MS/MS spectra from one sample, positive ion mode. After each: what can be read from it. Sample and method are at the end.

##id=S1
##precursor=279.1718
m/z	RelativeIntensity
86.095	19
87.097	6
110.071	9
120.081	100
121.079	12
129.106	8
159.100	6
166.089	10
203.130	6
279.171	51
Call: C15H23N2O3+; most likely C15H22N2O3 as [M+H]+. No structure assigned. (p = 0.90). RT 163 s.
Fragment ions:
  279.171 precursor
  166.089 C9H12NO2+ (C6H11NO lost)
  120.081 C8H10N+ (C7H13NO3 lost)

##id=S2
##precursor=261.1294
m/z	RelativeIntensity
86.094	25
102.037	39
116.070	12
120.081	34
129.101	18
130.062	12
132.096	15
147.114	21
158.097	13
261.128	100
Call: Ion formula probably C11H21N2O3S+. A better scan would help confirm this. (p = 0.73). RT 163 s.
Fragment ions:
  261.128 precursor
  158.097 C11H12N+ (H9NO3S lost)
  147.114 C6H15N2O2+ (C5H6OS lost)
  120.081 C8H10N+ (C3H11NO3S lost)
  116.070 C5H10NO2+ (C6H11NOS lost)
  102.037 C4H8NS+ (C7H13NO3 lost)

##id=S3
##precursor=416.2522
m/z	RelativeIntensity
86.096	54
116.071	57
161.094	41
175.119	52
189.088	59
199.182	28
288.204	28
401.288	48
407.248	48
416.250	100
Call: By mass alone: 116.071 C5H10NO2+, 86.096 C5H12N+. RT 166 s.

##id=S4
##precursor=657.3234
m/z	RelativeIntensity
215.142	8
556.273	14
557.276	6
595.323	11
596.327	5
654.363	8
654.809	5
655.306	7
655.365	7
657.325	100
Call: Ion formula probably C30H46N6NaO9+. Another ion of the same compound would help confirm this. (p = 0.63). RT 168 s.
Fragment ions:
  657.325 precursor
  595.323 C29H44N6NaO6+ (CH2O3 lost)

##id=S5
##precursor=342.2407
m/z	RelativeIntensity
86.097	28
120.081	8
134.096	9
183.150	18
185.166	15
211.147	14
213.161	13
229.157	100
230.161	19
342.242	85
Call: Likely diprotin A, CCC(C)C(N)C(=O)N1CCCC1C(=O)NC(C(=O)O)C(C)CC or a close isomer (C17H31N3O4, [M+H]+). (p = 0.88). RT 168 s.
Structure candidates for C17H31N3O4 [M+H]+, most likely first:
  diprotin A, CCC(C)C(N)C(=O)N1CCCC1C(=O)NC(C(=O)O)C(C)CC (0.31)
  Leu-Pro-Ile, CCC(C)C(NC(=O)C1CCCN1C(=O)C(N)CC(C)C)C(=O)O (0.06)
  Ile-Pro-Leu, CCC(C)C(N)C(=O)N1CCCC1C(=O)NC(CC(C)C)C(=O)O (0.04)
  Leu-Pro-Leu, CC(C)CC(N)C(=O)N1CCCC1C(=O)NC(CC(C)C)C(=O)O (0.03)
  none of these (0.56)
Fragment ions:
  342.242 precursor
  229.157 C11H21N2O3+ (C6H11NO lost)
  213.161 C11H21N2O2+ (C6H11NO2 lost)
  211.147 C11H19N2O2+ (C6H13NO2 lost)
  185.166 C10H21N2O+ (C7H11NO3 lost)
  183.150 C10H19N2O+ (C7H13NO3 lost)
  134.096 C9H12N+
  120.081 C8H10N+
  86.097 C5H12N+

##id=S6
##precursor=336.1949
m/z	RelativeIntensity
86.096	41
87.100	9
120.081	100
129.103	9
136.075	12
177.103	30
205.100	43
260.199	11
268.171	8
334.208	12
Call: C17H26N3O4+; most likely C17H25N3O4 as [M+H]+. No structure assigned. (p = 0.92). RT 171 s.
Structure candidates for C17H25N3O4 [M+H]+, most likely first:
  Gly-Phe-Leu, CC(C)CC(NC(=O)C(Cc1ccccc1)NC(=O)CN)C(=O)O (0.19)
  Gly-Phe-Ile, CCC(C)C(NC(=O)C(Cc1ccccc1)NC(=O)CN)C(=O)O (0.09)
  none of these (0.72)
Fragment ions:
  205.100 C11H13N2O2+ (C6H13NO2 lost)
  177.103 C10H13N2O+ (C7H13NO3 lost)
  136.075 C8H10NO+
  129.103 C6H13N2O+
  120.081 C8H10N+
  86.096 C5H12N+

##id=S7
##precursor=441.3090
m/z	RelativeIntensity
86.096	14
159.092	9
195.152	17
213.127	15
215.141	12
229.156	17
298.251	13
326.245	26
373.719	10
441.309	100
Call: C22H41N4O5+; most likely C22H40N4O5 as [M+H]+. No structure assigned. A better scan would help confirm this. (p = 0.88). RT 172 s.
Fragment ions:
  441.309 precursor
  326.245 C17H32N3O3+ (C5H9NO2 lost)
  298.251 C16H32N3O2+ (C6H9NO3 lost)
  229.156 C11H21N2O3+
  215.141 C10H19N2O3+
  195.152 C11H19N2O+
  159.092 C10H11N2+
  86.096 C5H12N+

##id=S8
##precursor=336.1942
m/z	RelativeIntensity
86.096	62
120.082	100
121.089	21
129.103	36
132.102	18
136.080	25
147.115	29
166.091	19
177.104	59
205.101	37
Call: C17H26N3O4+; most likely C17H25N3O4 as [M+H]+. No structure assigned. A better scan would help confirm this. (p = 0.83). RT 172 s.
Fragment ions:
  205.101 C16H13+ (CH13N3O4 lost)
  177.104 C10H13N2O+ (C7H13NO3 lost)
  132.102 C6H14NO2+
  129.103 C6H13N2O+
  120.082 C8H10N+
  86.096 C5H12N+

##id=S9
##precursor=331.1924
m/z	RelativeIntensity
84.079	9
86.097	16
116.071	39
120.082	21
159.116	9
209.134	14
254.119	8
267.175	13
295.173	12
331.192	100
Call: Neutral losses: 2 H2O to 295.173, CH2O2 + H2O to 267.175. By mass alone: 120.082 C8H10N+, 116.071 C5H10NO2+, 86.097 C5H12N+. RT 173 s.

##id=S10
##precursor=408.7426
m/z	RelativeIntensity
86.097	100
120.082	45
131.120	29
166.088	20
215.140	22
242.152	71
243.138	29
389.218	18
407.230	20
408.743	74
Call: By mass alone: 120.082 C8H10N+, 86.097 C5H12N+. RT 173 s.

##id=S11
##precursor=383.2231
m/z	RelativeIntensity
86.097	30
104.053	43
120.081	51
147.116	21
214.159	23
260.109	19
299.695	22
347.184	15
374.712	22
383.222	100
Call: By mass alone: 86.097 C5H12N+. RT 173 s.

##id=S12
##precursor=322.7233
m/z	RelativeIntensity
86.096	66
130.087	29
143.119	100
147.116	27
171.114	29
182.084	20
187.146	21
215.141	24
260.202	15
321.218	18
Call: By mass alone: 86.096 C5H12N+. RT 173 s.

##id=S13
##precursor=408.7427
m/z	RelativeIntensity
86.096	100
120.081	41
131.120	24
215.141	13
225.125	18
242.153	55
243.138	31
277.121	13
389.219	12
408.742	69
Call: By mass alone: 131.120 C6H15N2O+, 120.081 C8H10N+, 86.096 C5H12N+. RT 174 s.

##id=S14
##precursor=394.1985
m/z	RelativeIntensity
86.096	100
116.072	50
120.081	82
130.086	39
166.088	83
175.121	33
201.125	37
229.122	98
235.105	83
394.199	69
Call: C19H28N3O6+; most likely C19H27N3O6 as [M+H]+. No structure assigned. A better scan would help confirm this. (p = 0.86). RT 174 s.
Structure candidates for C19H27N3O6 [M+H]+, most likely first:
  Ile-Asp-Phe, CCC(C)C(N)C(=O)NC(CC(=O)O)C(=O)NC(Cc1ccccc1)C(=O)O (0.05)
  Leu-Asp-Phe, CC(C)CC(N)C(=O)NC(CC(=O)O)C(=O)NC(Cc1ccccc1)C(=O)O (0.05)
  none of these (0.90)
Fragment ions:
  394.199 precursor
  201.125 C9H17N2O3+ (C10H11NO3 lost)
  166.088 C9H12NO2+
  130.086 C6H12NO2+
  120.081 C8H10N+
  116.072 C5H10NO2+
  86.096 C5H12N+

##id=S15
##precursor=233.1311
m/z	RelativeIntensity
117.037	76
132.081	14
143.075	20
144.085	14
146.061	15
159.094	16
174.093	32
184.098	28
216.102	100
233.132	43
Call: Ion formula C13H17N2O2+; adduct and structure open. A better scan would help confirm this. RT 176 s.

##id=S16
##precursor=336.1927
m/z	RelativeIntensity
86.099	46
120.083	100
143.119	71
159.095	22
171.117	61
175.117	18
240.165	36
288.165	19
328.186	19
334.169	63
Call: Ion formula probably C17H26N3O4+. RT 177 s.

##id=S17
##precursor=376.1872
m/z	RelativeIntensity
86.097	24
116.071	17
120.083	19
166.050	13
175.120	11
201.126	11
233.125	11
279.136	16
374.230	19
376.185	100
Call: C19H26N3O5+; most likely C19H25N3O5 as [M+H]+. No structure assigned. A better scan would help confirm this. (p = 0.72). RT 177 s.
Fragment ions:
  376.185 precursor
  279.136 C14H19N2O4+ (C5H7NO lost)
  201.126 C9H17N2O3+ (C10H9NO2 lost)
  166.050 C8H8NO3+
  120.083 C8H10N+
  116.071 C5H10NO2+
  86.097 C5H12N+

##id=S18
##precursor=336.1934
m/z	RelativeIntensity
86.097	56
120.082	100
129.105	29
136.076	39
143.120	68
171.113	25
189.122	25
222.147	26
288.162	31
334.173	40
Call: Ion formula probably C17H26N3O4+. (p = 0.54). RT 177 s.
Structure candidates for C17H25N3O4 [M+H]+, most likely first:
  Gly-Leu-Phe, CC(C)CC(NC(=O)CN)C(=O)NC(Cc1ccccc1)C(=O)O (0.22)
  Leu-Gly-Phe, CC(C)CC(N)C(=O)NCC(=O)NC(Cc1ccccc1)C(=O)O (0.06)
  none of these (0.72)
Fragment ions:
  222.147 C8H20N3O4+ (C9H6 lost)
  171.113 C8H15N2O2+ (C9H11NO2 lost)
  143.120 C7H15N2O+ (C10H11NO3 lost)
  136.076 C8H10NO+
  120.082 C8H10N+
  86.097 C5H12N+

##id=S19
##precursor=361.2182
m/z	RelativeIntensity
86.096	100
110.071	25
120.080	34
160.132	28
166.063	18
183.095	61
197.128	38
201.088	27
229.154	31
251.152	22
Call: By mass alone: 86.096 C5H12N+. RT 178 s.

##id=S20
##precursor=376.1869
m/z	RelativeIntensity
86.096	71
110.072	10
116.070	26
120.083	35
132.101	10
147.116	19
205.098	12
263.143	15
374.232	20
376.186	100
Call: C19H26N3O5+; most likely C19H25N3O5 as [M+H]+. No structure assigned. A better scan would help confirm this. (p = 0.70). RT 178 s.
Fragment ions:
  376.186 precursor
  205.098 C11H13N2O2+ (C8H13NO3 lost)
  116.070 C5H10NO2+
  110.072 C5H8N3+
  86.096 C5H12N+

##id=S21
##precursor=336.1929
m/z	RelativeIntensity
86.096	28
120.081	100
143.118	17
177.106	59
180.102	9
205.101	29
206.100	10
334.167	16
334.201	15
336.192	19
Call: Ion formula probably C17H26N3O4+. (p = 0.58). RT 179 s.
Structure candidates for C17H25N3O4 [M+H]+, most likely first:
  Phe-Gly-Leu, CC(C)CC(NC(=O)CNC(=O)C(N)Cc1ccccc1)C(=O)O (0.14)
  Gly-Leu-Phe, CC(C)CC(NC(=O)CN)C(=O)NC(Cc1ccccc1)C(=O)O (0.09)
  Leu-Gly-Phe, CC(C)CC(N)C(=O)NCC(=O)NC(Cc1ccccc1)C(=O)O (0.08)
  Gly-Phe-Leu, CC(C)CC(NC(=O)C(Cc1ccccc1)NC(=O)CN)C(=O)O (0.06)
  Ile-Gly-Phe, CCC(C)C(N)C(=O)NCC(=O)NC(Cc1ccccc1)C(=O)O (0.04)
  none of these (0.59)
Fragment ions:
  336.192 precursor
  205.101 C16H13+ (CH13N3O4 lost)
  180.102 C10H14NO2+ (C7H12N2O2 lost)
  143.118 C7H15N2O+ (C10H11NO3 lost)
  120.081 C8H10N+
  86.096 C5H12N+

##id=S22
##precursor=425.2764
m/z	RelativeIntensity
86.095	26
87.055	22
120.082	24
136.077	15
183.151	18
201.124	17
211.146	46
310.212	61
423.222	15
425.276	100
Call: Ion formula probably C21H37N4O5+. A better scan would help confirm this. (p = 0.76). RT 180 s.
Fragment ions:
  425.276 precursor
  310.212 C16H28N3O3+ (C5H9NO2 lost)
  211.146 C11H19N2O2+
  201.124 C9H17N2O3+
  183.151 C10H19N2O+
  136.077 C8H10NO+
  120.082 C8H10N+
  87.055 C3H7N2O+

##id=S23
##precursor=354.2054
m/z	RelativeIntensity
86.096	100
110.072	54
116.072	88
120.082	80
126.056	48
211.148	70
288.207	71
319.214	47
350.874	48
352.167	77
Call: C17H28N3O5+; most likely C17H27N3O5 as [M+H]+. No structure assigned. A better scan would help confirm this. (p = 0.70). RT 181 s.
Fragment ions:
  211.148 C16H19+ (CH9N3O5 lost)
  126.056 C6H8NO2+
  120.082 C8H10N+
  116.072 C5H10NO2+
  110.072 C5H8N3+
  86.096 C5H12N+

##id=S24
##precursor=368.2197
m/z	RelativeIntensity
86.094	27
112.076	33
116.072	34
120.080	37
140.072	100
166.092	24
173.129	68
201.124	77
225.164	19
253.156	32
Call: Ion formula probably C18H30N3O5+. A better scan would help confirm this. (p = 0.72). RT 182 s.
Fragment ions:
  253.156 C13H21N2O3+ (C5H9NO2 lost)
  225.164 C17H21+ (CH9N3O5 lost)
  201.124 C9H17N2O3+ (C9H13NO2 lost)
  173.129 C8H17N2O2+ (C10H13NO3 lost)
  140.072 C7H10NO2+
  120.080 C8H10N+
  116.072 C5H10NO2+
  112.076 C6H10NO+

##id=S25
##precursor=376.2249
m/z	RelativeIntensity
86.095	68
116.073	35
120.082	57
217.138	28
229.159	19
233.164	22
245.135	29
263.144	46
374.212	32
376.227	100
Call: Ion formula probably C20H30N3O4+. A better scan would help confirm this. (p = 0.90). RT 182 s.
Structure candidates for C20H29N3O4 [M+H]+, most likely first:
  Ile-Phe-Pro, CCC(C)C(N)C(=O)NC(Cc1ccccc1)C(=O)N1CCCC1C(=O)O (0.17)
  Phe-Pro-Ile, CCC(C)C(NC(=O)C1CCCN1C(=O)C(N)Cc1ccccc1)C(=O)O (0.07)
  Leu-Phe-Pro, CC(C)CC(N)C(=O)NC(Cc1ccccc1)C(=O)N1CCCC1C(=O)O (0.05)
  Leu-Pro-Phe, CC(C)CC(N)C(=O)N1CCCC1C(=O)NC(Cc1ccccc1)C(=O)O (0.04)
  Ile-Pro-Phe, CCC(C)C(N)C(=O)N1CCCC1C(=O)NC(Cc1ccccc1)C(=O)O (0.03)
  none of these (0.64)
Fragment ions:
  376.227 precursor
  263.144 C19H19O+ (CH11N3O3 lost)
  245.135 C19H17+ (CH13N3O4 lost)
  229.159 C16H21O+ (C4H9N3O3 lost)
  120.082 C8H10N+

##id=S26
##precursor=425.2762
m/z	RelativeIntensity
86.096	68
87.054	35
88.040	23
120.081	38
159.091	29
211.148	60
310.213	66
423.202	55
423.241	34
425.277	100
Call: Ion formula probably C21H37N4O5+. A better scan would help confirm this. (p = 0.75). RT 182 s.
Fragment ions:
  425.277 precursor
  310.213 C16H28N3O3+ (C5H9NO2 lost)
  211.148 C16H19+
  159.091 C10H11N2+
  120.081 C8H10N+
  88.040 C3H6NO2+
  87.054 C3H7N2O+
  86.096 C5H12N+

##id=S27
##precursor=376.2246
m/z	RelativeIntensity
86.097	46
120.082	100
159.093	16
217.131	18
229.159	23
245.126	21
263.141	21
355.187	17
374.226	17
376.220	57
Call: Formula candidates: C20H30N3O4+ 0.12. By mass alone: 120.082 C8H10N+, 86.097 C5H12N+. RT 183 s.

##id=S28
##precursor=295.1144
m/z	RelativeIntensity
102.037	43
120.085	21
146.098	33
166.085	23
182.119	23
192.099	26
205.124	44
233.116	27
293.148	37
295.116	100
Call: Not annotated. RT 184 s.

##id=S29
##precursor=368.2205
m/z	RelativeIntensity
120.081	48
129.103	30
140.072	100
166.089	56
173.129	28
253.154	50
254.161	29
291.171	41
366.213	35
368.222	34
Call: Ion formula probably C18H30N3O5+. A better scan would help confirm this. (p = 0.78). RT 184 s.
Fragment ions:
  368.222 precursor
  291.171 C16H23N2O3+ (C2H7NO2 lost)
  253.154 C13H21N2O3+ (C5H9NO2 lost)
  173.129 C8H17N2O2+ (C10H13NO3 lost)
  140.072 C7H10NO2+
  129.103 C6H13N2O+
  120.081 C8H10N+

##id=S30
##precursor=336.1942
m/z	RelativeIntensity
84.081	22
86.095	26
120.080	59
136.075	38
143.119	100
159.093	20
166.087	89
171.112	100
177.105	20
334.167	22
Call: Ion formula probably C17H26N3O4+. (p = 0.57). RT 185 s.
Structure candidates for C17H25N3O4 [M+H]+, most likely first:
  Gly-Leu-Phe, CC(C)CC(NC(=O)CN)C(=O)NC(Cc1ccccc1)C(=O)O (0.32)
  Ala-Val-Phe, CC(N)C(=O)NC(C(=O)NC(Cc1ccccc1)C(=O)O)C(C)C (0.05)
  Leu-Gly-Phe, CC(C)CC(N)C(=O)NCC(=O)NC(Cc1ccccc1)C(=O)O (0.04)
  none of these (0.59)
Fragment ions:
  177.105 C10H13N2O+ (C7H13NO3 lost)
  171.112 C8H15N2O2+ (C9H11NO2 lost)
  166.087 C9H12NO2+ (C8H14N2O2 lost)
  159.093 C10H11N2+ (C7H15NO4 lost)
  143.119 C7H15N2O+ (C10H11NO3 lost)
  120.080 C8H10N+
  84.081 C5H10N+

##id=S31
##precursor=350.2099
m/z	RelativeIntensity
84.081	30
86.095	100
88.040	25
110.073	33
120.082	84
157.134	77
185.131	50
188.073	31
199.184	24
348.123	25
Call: C18H28N3O4+; most likely C18H27N3O4 as [M+H]+. No structure assigned. A better scan would help confirm this. (p = 0.78). RT 185 s.
Structure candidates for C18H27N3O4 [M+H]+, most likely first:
  Leu-Ala-Phe, CC(C)CC(N)C(=O)NC(C)C(=O)NC(Cc1ccccc1)C(=O)O (0.17)
  Ala-Leu-Phe, CC(C)CC(NC(=O)C(C)N)C(=O)NC(Cc1ccccc1)C(=O)O (0.12)
  Ala-Phe-Leu, CC(C)CC(NC(=O)C(Cc1ccccc1)NC(=O)C(C)N)C(=O)O (0.03)
  Ile-Ala-Phe, CCC(C)C(N)C(=O)NC(C)C(=O)NC(Cc1ccccc1)C(=O)O (0.03)
  Ala-Ile-Phe, CCC(C)C(NC(=O)C(C)N)C(=O)NC(Cc1ccccc1)C(=O)O (0.03)
  none of these (0.62)
Fragment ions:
  188.073 C11H10NO2+ (C7H18N2O2 lost)
  157.134 C8H17N2O+ (C10H11NO3 lost)
  120.082 C8H10N+
  88.040 C3H6NO2+
  86.095 C5H12N+
  84.081 C5H10N+

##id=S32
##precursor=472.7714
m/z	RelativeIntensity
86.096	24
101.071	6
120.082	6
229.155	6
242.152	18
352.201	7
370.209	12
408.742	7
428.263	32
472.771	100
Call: By mass alone: 120.082 C8H10N+, 101.071 C4H9N2O+, 86.096 C5H12N+. RT 186 s.

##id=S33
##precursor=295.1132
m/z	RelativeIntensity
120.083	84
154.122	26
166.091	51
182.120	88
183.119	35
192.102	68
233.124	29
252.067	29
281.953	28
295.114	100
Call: Ion formula probably C14H19N2O3S+. A better scan would help confirm this. (p = 0.63). RT 186 s.
Fragment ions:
  295.114 precursor
  192.102 C11H14NO2+ (C3H5NOS lost)
  182.120 C10H16NO2+ (C4H3NOS lost)
  154.122 C9H16NO+ (C5H3NO2S lost)
  120.083 C8H10N+ (C6H9NO3S lost)

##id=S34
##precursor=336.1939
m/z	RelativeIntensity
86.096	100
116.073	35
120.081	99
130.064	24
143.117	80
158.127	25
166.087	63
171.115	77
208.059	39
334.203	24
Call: Ion formula probably C17H26N3O4+. (p = 0.58). RT 186 s.
Structure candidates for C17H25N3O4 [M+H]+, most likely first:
  Gly-Leu-Phe, CC(C)CC(NC(=O)CN)C(=O)NC(Cc1ccccc1)C(=O)O (0.37)
  Leu-Gly-Phe, CC(C)CC(N)C(=O)NCC(=O)NC(Cc1ccccc1)C(=O)O (0.06)
  none of these (0.57)
Fragment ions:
  171.115 C8H15N2O2+ (C9H11NO2 lost)
  166.087 C9H12NO2+ (C8H14N2O2 lost)
  130.064 C9H8N+
  120.081 C8H10N+
  116.073 C5H10NO2+
  86.096 C5H12N+

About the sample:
Source: Mus musculus
Acquired on: maXis
Material: feces
Antibiotics: none
Time: 6 months
Extract: ethanol-water (9:1)
Health: NASH, obese, no b or t cells
Strain: C57Bl/6
Treatment: high-fat diet
Method: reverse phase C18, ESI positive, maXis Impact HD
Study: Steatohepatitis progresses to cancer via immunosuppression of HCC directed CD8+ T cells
